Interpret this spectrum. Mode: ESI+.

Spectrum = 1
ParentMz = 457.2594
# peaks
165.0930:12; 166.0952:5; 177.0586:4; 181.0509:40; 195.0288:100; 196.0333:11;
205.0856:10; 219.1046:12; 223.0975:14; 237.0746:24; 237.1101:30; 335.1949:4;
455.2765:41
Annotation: Ion formula probably C27H37O6+. Eluted at 7.7 min.
Peak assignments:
  181.0509 C9H9O4+
  195.0288 C9H7O5+
  205.0856 C12H13O3+
  223.0975 C12H15O4+

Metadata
Source given for the study: food metagenome
MS platform: maXis
Preparation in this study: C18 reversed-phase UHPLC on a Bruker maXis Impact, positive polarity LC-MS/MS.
Material: strawberry guava
Method: maXis Impact C18 RP-UHPLC positive mode
Setting: food
Project: GFOP CMI workshop test data
